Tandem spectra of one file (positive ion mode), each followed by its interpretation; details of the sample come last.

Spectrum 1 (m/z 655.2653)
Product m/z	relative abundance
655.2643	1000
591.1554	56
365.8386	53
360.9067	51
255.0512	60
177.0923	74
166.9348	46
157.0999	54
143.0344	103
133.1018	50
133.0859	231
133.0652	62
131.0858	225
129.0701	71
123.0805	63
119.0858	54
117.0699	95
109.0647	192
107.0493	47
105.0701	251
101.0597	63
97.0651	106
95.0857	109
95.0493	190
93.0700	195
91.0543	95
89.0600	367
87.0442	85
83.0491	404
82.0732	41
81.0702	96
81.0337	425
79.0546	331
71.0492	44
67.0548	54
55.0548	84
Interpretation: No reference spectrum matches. Candidate ion formulas, none certain: C24H47O20+ 0.58; C37H39N2O9+ 0.10. The first would be C24H46O20 as [M+H]+. Assuming C24H47O20+: fragment formulas: 255.0512 C11H11O7+, 143.0344 C6H7O4+, 133.0652 C9H9O+, 131.0858 C10H11+, 129.0701 C10H9+, 123.0805 C8H11O+, 119.0858 C9H11+, 117.0699 C9H9+, 109.0647 C7H9O+, 107.0493 C7H7O+, 105.0701 C8H9+, 101.0597 C5H9O2+, 97.0651 C6H9O+, 95.0857 C7H11+, 95.0493 C6H7O+, 93.0700 C7H9+, 91.0543 C7H7+, 89.0600 C4H9O2+, 87.0442 C4H7O2+, 83.0491 C5H7O+, 81.0702 C6H9+, 81.0337 C5H5O+, 79.0546 C6H7+, 71.0492 C4H7O+, 67.0548 C5H7+, 55.0548 C4H7+. Eluted at 2.6 min.

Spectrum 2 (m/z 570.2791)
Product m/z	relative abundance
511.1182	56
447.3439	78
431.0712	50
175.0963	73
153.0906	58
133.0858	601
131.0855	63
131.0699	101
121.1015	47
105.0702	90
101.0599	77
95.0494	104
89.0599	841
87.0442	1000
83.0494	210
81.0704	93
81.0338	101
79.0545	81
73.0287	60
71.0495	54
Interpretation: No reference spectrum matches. No confident formula. Fragments with one fitting formula: 131.0855 C10H11+, 105.0702 C8H9+, 101.0599 C5H9O2+, 95.0494 C6H7O+, 89.0599 C4H9O2+, 87.0442 C4H7O2+, 83.0494 C5H7O+, 81.0704 C6H9+, 81.0338 C5H5O+, 79.0545 C6H7+, 73.0287 C3H5O2+, 71.0495 C4H7O+. Eluted at 2.6 min.

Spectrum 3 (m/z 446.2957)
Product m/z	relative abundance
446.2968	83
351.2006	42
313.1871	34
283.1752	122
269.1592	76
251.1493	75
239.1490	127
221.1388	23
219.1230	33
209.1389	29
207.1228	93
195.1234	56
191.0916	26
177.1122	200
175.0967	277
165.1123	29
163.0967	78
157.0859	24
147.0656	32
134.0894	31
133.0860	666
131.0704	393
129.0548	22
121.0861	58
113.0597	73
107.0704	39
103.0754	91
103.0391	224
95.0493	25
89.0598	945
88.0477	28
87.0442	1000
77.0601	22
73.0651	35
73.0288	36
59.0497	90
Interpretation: Likely formula C19H40O10 ([M+NH4]+, ion C19H44NO10+). Class: Organooxygen compounds. Eluted at 2.6 min.
Structure candidates for C19H40O10 [M+NH4]+, most likely first: nonaethylene glycol monomethyl ether, COCCOCCOCCOCCOCCOCCOCCOCCOCCO (0.30); CC(O)COCCOCCOCCOCCOCCOCCOCCOCCO (0.03); something else (0.67)
Assigned peaks: m/z 59.0497 C3H7O+; m/z 87.0442 C4H7O2+; m/z 89.0598 C4H9O2+; m/z 103.0391 C4H7O3+; m/z 103.0754 C5H11O2+; m/z 113.0597 C6H9O2+; m/z 121.0861 C5H13O3+; m/z 131.0704 C6H11O3+; m/z 163.0967 C7H15O4+; m/z 175.0967 C8H15O4+; m/z 195.1234 C8H19O5+; m/z 207.1228 C9H19O5+; m/z 239.1490 C10H23O6+; m/z 269.1592 C11H25O7+; m/z 283.1752 C12H27O7+; m/z 351.2006 C16H31O8+ (loss of C3H13NO2); m/z 446.2968 precursor

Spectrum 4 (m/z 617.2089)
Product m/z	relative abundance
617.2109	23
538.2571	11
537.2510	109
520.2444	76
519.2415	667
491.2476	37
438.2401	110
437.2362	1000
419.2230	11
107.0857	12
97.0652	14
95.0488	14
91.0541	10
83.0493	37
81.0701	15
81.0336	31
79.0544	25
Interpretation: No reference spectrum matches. Candidate ion formulas, none certain: C28H41O11S2+ 0.19. Precursor loses SO3 to 537.2510. Eluted at 2.6 min.

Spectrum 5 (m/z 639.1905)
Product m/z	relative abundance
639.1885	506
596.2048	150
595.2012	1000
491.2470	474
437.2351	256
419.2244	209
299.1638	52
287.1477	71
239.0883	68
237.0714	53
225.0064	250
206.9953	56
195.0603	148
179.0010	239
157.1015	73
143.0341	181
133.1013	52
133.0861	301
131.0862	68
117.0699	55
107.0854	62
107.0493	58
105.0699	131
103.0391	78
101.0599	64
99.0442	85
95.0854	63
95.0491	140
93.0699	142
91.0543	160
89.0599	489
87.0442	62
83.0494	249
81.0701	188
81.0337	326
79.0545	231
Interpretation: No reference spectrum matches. No confident formula. Precursor loses CO2 to 595.2012. Fragments with one fitting formula: 157.1015 C12H13+, 143.0341 C6H7O4+, 131.0862 C10H11+, 117.0699 C9H9+, 107.0854 C8H11+, 107.0493 C7H7O+, 105.0699 C8H9+, 103.0391 C4H7O3+, 101.0599 C5H9O2+, 99.0442 C5H7O2+, 95.0854 C7H11+, 95.0491 C6H7O+, 93.0699 C7H9+, 91.0543 C7H7+, 89.0599 C4H9O2+, 87.0442 C4H7O2+, 83.0494 C5H7O+, 81.0701 C6H9+, 81.0337 C5H5O+, 79.0545 C6H7+. Eluted at 2.6 min.

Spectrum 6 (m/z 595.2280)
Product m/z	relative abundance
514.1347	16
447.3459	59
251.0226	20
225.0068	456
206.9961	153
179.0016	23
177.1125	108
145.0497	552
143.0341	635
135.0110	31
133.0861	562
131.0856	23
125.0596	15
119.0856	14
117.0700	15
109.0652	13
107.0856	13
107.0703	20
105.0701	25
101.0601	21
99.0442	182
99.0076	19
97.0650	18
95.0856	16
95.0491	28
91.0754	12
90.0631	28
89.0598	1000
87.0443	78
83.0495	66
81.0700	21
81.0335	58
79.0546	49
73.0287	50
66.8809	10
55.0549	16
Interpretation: Tentative composition C27H38NaO13+. The selected precursor is its M+2 isotope peak. Eluted at 2.6 min.

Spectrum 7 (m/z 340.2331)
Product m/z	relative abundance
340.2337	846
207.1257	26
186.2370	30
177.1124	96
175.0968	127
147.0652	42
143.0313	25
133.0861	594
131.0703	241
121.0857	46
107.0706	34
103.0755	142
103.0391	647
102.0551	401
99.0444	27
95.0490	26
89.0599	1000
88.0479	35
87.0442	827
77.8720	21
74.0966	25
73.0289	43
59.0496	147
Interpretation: Tentative composition C15H34NO7+. Another ion of the same compound would help confirm this. Eluted at 2.6 min.
Assigned peaks: m/z 59.0496 C3H7O+; m/z 73.0289 C3H5O2+; m/z 87.0442 C4H7O2+; m/z 89.0599 C4H9O2+; m/z 102.0551 C4H8NO2+; m/z 103.0391 C4H7O3+; m/z 103.0755 C5H11O2+; m/z 121.0857 C5H13O3+; m/z 131.0703 C6H11O3+; m/z 147.0652 C6H11O4+; m/z 175.0968 C8H15O4+; m/z 340.2337 precursor

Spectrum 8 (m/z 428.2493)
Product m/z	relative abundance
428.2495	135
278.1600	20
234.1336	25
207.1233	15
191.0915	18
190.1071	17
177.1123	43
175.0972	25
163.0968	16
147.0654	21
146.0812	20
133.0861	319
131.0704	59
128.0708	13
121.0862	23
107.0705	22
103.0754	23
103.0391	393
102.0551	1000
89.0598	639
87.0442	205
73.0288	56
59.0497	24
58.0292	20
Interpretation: Likely formula C18H37NO10 ([M+H]+, ion C18H38NO10+). Eluted at 2.6 min.
Structure candidates for C18H37NO10 [M+H]+, most likely first: NC(=O)COCCOCCOCCOCCOCCOCCOCCOCCO (in silico) (0.06); CNC(=O)OCCOCCOCCOCCOCCOCCOCCOCCO (in silico) (0.06); something else (0.88)
Assigned peaks: m/z 73.0288 C3H5O2+; m/z 87.0442 C4H7O2+; m/z 89.0598 C4H9O2+; m/z 102.0551 C4H8NO2+; m/z 103.0391 C4H7O3+; m/z 131.0704 C6H11O3+; m/z 428.2495 precursor

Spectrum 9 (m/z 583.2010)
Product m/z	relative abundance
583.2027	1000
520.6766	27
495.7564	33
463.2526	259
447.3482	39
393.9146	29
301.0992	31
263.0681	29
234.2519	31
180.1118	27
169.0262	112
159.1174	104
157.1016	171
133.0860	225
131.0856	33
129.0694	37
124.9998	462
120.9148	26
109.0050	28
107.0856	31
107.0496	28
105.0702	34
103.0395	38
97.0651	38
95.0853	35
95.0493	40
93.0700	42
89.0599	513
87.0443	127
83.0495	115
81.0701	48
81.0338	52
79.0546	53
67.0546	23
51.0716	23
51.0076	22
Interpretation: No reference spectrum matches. No confident formula. Fragments with one fitting formula: 159.1174 C12H15+, 157.1016 C12H13+, 131.0856 C10H11+, 129.0694 C10H9+, 107.0856 C8H11+, 107.0496 C7H7O+, 105.0702 C8H9+, 103.0395 C4H7O3+, 97.0651 C6H9O+, 95.0853 C7H11+, 95.0493 C6H7O+, 93.0700 C7H9+, 89.0599 C4H9O2+, 87.0443 C4H7O2+, 83.0495 C5H7O+, 81.0701 C6H9+, 81.0338 C5H5O+, 79.0546 C6H7+. Eluted at 2.6 min.

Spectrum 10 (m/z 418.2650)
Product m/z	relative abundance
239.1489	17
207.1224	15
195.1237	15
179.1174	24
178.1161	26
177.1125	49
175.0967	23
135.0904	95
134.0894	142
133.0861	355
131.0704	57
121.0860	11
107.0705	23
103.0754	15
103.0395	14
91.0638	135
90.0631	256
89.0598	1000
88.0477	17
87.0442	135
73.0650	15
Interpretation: Likely formula C17H36O10 ([M+NH4]+, ion C17H40NO10+). Eluted at 2.6 min.
Structure candidates for C17H36O10 [M+NH4]+, most likely first: OCCOCCOCCOCCOCCOCC(O)COCCOCCO (in silico) (0.05); OCCOCCOCCOCCOCCOCCOCCOCCOCO (in silico) (0.04); COC(O)COCCOCCOCCOCCOCCOCCOCCO (0.03); something else (0.88)
Assigned peaks: m/z 87.0442 C4H7O2+; m/z 89.0598 C4H9O2+; m/z 131.0704 C6H11O3+

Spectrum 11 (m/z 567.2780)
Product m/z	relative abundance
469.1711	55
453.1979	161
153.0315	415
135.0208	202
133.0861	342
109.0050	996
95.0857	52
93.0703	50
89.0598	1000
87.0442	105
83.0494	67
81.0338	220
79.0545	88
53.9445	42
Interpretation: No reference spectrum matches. Candidate ion formulas, none certain: C22H48O14P+ 0.28. Fragments with one fitting formula: 95.0857 C7H11+, 93.0703 C7H9+, 89.0598 C4H9O2+, 87.0442 C4H7O2+, 83.0494 C5H7O+, 81.0338 C5H5O+, 79.0545 C6H7+. Eluted at 2.6 min.

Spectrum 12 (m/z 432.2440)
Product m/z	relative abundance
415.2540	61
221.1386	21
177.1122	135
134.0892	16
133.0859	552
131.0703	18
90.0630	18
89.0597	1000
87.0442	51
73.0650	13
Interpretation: Tentative composition C17H38NO11+. Eluted at 2.6 min.
Structure candidates for C17H34O11 [M+NH4]+, most likely first: O=C(O)OCCOCCOCCOCCOCCOCCOCCOCCO (0.49); something else (0.51)
Assigned peaks: m/z 87.0442 C4H7O2+; m/z 89.0597 C4H9O2+

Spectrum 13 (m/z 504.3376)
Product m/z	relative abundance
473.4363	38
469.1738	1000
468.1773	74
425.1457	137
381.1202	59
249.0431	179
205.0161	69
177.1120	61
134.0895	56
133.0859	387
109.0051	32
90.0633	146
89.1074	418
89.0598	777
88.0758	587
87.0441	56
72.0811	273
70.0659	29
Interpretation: Tentative composition C22H50NO11+. Class: Organooxygen compounds. This scan alone may not settle the call. Eluted at 2.6 min.
Assigned peaks: m/z 87.0441 C4H7O2+; m/z 89.0598 C4H9O2+

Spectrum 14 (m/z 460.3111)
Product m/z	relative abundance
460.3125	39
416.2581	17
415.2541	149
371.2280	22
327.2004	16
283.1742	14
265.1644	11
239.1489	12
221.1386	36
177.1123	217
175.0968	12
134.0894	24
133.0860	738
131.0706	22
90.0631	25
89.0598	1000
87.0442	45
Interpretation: [M+NH4]+ of C20H42O10; best candidate, uncertain: PEG-10EO, CCOCCOCCOCCOCCOCCOCCOCCOCCOCCO. Class: Organooxygen compounds. Eluted at 2.6 min.
Structure candidates for C20H42O10 [M+NH4]+, most likely first: PEG-10EO, CCOCCOCCOCCOCCOCCOCCOCCOCCOCCO (0.55); something else (0.45)
Assigned peaks: m/z 87.0442 C4H7O2+; m/z 89.0598 C4H9O2+; m/z 415.2541 C18H39O10+ (loss of C2H7N); m/z 460.3125 precursor

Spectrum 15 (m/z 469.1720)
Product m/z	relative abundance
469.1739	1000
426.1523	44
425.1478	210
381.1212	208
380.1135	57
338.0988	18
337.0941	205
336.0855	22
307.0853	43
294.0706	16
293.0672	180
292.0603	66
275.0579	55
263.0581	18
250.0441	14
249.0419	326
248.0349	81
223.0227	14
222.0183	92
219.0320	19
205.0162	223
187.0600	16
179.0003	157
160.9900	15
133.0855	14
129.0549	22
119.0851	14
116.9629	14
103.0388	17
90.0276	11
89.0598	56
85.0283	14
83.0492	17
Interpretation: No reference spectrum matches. Candidate ion formulas, none certain: C23H25N4O7+ 0.19. Fragments with one fitting formula: 129.0549 C6H9O3+, 103.0388 C4H7O3+, 89.0598 C4H9O2+, 83.0492 C5H7O+. Eluted at 2.6 min.

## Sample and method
Acquired on: Q Exactive
This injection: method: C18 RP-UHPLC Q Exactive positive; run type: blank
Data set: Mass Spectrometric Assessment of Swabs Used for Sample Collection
Keywords: Swab, metabolomics, GNPS, feces
Accession: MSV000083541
